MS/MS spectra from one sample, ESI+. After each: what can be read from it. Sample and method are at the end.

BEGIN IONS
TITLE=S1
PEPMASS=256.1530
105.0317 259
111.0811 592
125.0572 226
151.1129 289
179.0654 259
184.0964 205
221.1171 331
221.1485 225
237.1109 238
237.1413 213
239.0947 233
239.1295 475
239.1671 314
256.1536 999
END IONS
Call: Losses from the precursor: H2O + NH3 to 221.1171. Small ions: 111.0811 C7H11O+. No confident formula. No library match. Eluted at 2.5 min.

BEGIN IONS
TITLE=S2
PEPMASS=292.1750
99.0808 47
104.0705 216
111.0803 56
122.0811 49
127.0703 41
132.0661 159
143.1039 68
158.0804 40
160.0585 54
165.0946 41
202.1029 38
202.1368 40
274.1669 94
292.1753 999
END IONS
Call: Ion formula probably C13H26NO6+. Eluted at 2.6 min.

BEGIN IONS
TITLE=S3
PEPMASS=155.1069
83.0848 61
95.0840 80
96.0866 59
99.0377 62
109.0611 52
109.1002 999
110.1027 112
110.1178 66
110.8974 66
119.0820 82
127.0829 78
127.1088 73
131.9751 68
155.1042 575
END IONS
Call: Candidate ion formulas, none certain: C9H15O2+ (score 0.59, explains 29%). If C9H15O2+: fragment formulas: 109.1002 C8H13+, 83.0848 C6H11+. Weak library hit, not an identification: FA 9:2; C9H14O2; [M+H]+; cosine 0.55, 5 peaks. Eluted at 4.5 min.

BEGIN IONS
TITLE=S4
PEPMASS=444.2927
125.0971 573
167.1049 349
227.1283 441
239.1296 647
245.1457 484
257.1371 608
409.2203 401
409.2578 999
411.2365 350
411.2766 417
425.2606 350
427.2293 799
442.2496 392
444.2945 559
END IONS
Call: Losses from the precursor: H2O + NH3 to 409.2578. Small ions: 125.0971 C8H13O+. No confident formula. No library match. Eluted at 4.6 min.

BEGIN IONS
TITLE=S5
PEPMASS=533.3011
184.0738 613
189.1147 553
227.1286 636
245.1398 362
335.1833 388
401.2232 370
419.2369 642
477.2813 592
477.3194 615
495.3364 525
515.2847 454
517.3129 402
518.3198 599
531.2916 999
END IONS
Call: No confident formula. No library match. Eluted at 4.8 min.

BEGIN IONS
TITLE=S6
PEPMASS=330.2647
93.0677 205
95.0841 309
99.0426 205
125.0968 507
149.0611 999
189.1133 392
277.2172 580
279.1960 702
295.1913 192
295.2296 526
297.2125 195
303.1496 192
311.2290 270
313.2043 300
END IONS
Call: Ion formula probably C18H36NO4+. Eluted at 4.9 min.

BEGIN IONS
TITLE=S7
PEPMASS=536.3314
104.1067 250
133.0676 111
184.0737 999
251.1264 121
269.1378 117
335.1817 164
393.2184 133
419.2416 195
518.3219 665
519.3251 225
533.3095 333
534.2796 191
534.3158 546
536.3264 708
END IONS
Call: Losses from the precursor: H2O to 518.3219. Small ions: 104.1067 C5H14NO+. Commonly read as 104.1067 (choline), though other structures fit. No confident formula. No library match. Eluted at 5.0 min.

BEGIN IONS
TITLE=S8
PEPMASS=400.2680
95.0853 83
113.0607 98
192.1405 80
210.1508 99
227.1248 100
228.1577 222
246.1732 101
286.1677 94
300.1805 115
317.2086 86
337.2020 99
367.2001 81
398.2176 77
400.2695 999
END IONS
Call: Ion formula probably C21H38NO6+. Eluted at 5.1 min.

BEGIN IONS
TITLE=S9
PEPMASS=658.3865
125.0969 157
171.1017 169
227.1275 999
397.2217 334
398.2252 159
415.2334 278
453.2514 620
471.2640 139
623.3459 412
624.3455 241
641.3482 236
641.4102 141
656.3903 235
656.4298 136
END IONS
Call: Losses from the precursor: H2O + NH3 to 623.3459. Small ions: 125.0969 C8H13O+. No confident formula. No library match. Eluted at 5.9 min.

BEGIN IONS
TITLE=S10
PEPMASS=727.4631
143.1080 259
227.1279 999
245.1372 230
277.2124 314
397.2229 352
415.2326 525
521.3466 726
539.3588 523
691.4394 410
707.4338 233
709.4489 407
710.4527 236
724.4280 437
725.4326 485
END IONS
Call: Losses from the precursor: H2O to 709.4489, 2 H2O to 691.4394. No confident formula. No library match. Eluted at 5.9 min.

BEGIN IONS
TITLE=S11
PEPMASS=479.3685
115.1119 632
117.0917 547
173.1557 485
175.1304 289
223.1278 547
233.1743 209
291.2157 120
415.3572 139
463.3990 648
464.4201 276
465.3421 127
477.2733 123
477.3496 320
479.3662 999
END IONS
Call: Small ions: 117.0917 C6H13O2+. No confident formula. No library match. Eluted at 8.3 min.

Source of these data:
Study organism: Homo sapiens
Mass spectrometer: maXis
Preparation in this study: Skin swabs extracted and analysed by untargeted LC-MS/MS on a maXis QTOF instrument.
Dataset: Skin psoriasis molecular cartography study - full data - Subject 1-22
